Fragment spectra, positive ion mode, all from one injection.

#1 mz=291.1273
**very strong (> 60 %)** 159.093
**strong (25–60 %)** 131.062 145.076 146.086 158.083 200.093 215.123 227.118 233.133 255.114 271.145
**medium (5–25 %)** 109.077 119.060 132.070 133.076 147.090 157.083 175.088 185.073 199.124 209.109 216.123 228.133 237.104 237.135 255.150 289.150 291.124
Losses from the precursor: HCl to 255.150. Small ions: 109.077 C6H9N2+. RT = 3.6 min

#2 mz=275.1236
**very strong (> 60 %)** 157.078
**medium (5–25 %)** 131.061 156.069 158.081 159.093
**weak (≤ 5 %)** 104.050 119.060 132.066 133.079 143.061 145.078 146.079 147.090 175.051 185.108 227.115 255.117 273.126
Likely calcium adduct ion: CaC11H25NO2S+. RT = 3.8 min

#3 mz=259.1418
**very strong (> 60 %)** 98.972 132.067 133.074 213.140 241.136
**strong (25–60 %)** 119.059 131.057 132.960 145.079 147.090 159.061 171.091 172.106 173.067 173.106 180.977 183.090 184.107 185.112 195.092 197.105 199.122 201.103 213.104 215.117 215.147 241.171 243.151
Losses from the precursor: C2H4O2 to 199.122. RT = 3.1 min

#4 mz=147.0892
**very strong (> 60 %)** 132.070
**strong (25–60 %)** 131.061 147.093 [precursor]
**medium (5–25 %)** 119.061 [C7H7N2+ (loss of C2H4)] 133.072
**weak (≤ 5 %)** 92.049 104.049
[M+H]+ of C9H10N2; best candidate, uncertain: 2-Ethylbenzimidazole, CCc1nc2ccccc2[nH]1. This scan alone may not settle the call. RT = 4.1 min.
Structure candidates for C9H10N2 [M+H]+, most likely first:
2-Ethylbenzimidazole, CCc1nc2ccccc2[nH]1: 0.55
not listed: 0.45

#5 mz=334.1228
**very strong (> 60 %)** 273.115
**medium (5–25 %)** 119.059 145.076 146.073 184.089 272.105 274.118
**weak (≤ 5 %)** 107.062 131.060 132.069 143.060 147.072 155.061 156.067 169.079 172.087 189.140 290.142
Best ion formula, uncertain: C16H20N3O3S+. RT = 3.4 min

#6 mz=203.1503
**very strong (> 60 %)** 132.069
**strong (25–60 %)** 145.077
**medium (5–25 %)** 119.061 [C7H7N2+ (loss of C6H12)] 131.061 133.073 146.082
**weak (≤ 5 %)** 143.061 159.094 185.109
C13H19N2+; most likely C13H18N2 as [M+H]+. No structure assigned. RT = 3.8 min.
Structure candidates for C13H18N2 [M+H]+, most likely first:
2-hexyl-1H-benzimidazole, CCCCCCc1nc2ccccc2[nH]1: 0.21
not listed: 0.79

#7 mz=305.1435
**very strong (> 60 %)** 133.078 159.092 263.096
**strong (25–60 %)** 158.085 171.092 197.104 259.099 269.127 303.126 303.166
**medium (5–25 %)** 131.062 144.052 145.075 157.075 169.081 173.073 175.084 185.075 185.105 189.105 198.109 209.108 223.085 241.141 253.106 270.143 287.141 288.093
Losses from the precursor: C3H6 to 263.096. RT = 3.7 min

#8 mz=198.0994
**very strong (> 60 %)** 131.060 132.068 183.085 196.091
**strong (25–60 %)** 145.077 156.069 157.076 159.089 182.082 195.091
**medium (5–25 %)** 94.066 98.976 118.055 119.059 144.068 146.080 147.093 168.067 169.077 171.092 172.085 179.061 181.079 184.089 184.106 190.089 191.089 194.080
Losses from the precursor: 3 H2O to 144.068. Small ions: 94.066 C6H8N+. RT = 3.4 min

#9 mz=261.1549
**very strong (> 60 %)** 131.061 145.077 201.140 [C13H17N2+ (loss of C2H4O2)] 229.138
**strong (25–60 %)** 132.069 133.075 [C8H9N2+ (loss of C7H12O2)] 159.093 [C10H11N2+ (loss of C5H10O2)]
**medium (5–25 %)** 92.050 [C6H6N+ (loss of C9H15NO2)] 98.974 113.060 [C6H9O2+ (loss of C9H12N2)] 116.986 123.082 [C8H11O+ (loss of C7H10N2O)] 124.088 143.060 [C9H7N2+ (loss of C6H14O2)] 146.085 157.077 [C10H9N2+ (loss of C5H12O2)] 158.086 169.075 171.089 175.111 [C12H15O+ (loss of C3H6N2O)] 183.096 197.077 202.143 213.139 [C14H17N2+ (loss of CH4O2)] 223.115 230.136 241.142 243.153
C15H21N2O2+; most likely C15H20N2O2 as [M+H]+. No structure assigned. RT = 3.6 min

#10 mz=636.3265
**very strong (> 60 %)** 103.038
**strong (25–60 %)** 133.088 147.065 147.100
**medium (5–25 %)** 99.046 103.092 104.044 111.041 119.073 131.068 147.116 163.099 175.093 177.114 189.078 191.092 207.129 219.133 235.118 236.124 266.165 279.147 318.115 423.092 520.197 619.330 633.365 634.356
Small ions: 103.038 C4H7O3+, 99.046 C5H7O2+. RT = 3.7 min

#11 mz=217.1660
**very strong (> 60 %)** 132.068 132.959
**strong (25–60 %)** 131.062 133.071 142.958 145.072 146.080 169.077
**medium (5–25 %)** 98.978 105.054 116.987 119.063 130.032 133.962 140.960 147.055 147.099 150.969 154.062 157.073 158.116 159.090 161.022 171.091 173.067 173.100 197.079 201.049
Small ions: 146.080 C6H12NO3+. RT = 4.0 min

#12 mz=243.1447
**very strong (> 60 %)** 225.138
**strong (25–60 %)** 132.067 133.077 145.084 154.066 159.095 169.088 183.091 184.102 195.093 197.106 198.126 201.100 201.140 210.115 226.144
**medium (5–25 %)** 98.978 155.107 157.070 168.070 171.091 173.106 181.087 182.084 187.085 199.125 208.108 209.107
Losses from the precursor: C3H6 to 201.100, CH3NO to 198.126, C2H6O to 197.106, C4H8 to 187.085. RT = 3.9 min

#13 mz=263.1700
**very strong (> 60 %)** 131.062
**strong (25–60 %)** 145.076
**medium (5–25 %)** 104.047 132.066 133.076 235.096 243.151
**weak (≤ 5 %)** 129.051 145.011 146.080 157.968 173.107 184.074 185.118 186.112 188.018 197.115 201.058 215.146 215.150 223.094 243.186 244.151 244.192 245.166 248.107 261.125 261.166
Tentative formulas, best first: C10H23N4O4+ (65% of fragment height). RT = 3.5 min

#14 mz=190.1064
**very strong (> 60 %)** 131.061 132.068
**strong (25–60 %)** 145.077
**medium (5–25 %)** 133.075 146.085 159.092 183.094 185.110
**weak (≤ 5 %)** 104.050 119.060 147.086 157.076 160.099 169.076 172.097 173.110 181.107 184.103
Not annotated. RT = 3.2 min

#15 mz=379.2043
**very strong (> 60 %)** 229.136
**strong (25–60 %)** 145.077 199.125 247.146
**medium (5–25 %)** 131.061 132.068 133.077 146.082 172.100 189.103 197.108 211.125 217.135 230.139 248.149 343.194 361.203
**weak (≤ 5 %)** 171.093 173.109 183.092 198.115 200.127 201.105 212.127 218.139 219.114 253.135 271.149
Tentative formulas, best first: C20H31N2O3S+ (93% of fragment height). RT = 3.2 min

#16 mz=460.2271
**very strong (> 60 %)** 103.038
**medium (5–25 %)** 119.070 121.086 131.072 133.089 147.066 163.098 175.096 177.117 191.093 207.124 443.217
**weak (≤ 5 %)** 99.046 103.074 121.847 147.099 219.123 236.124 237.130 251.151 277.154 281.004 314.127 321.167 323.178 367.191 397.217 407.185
Small ions: 119.070 C5H11O3+, 103.038 C4H7O3+. RT = 3.2 min

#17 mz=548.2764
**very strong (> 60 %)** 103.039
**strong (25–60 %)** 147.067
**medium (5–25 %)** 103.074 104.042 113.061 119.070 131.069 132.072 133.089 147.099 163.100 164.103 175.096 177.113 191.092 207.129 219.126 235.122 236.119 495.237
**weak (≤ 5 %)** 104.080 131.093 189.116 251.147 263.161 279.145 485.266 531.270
Small ions: 119.070 C5H11O3+, 103.039 C4H7O3+. RT = 3.5 min

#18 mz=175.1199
**very strong (> 60 %)** 132.069
**strong (25–60 %)** 131.061
**medium (5–25 %)** 119.061 [C7H7N2+ from *c1nc2ccccc2[nH]1] 133.072 145.077
**weak (≤ 5 %)** 92.051 130.051 144.069 146.084 159.093
Likely 2-Butyl-1H-benzimidazole, CCCCc1nc2ccccc2[nH]1 (C11H14N2, [M+H]+). Likely class: Benzimidazoles. RT = 3.4 min.
Structure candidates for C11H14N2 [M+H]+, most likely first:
2-Butyl-1H-benzimidazole, CCCCc1nc2ccccc2[nH]1: 0.81
not listed: 0.19

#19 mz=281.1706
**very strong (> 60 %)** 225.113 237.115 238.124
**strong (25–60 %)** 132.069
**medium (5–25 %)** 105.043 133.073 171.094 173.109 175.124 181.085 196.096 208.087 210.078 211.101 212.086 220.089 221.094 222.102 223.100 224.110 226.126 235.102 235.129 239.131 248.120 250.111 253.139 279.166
Losses from the precursor: C2H4 to 253.139, C2H6O to 235.129. RT = 3.5 min

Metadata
MS platform: impact
Study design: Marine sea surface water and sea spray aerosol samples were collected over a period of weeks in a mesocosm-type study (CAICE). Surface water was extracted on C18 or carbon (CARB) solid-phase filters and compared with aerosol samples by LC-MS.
Method: injection 5 uL
Extract: aerosol headspace collection
Material: sea spray aerosol
Dataset: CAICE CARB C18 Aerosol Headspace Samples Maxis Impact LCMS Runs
Keywords: CAICE
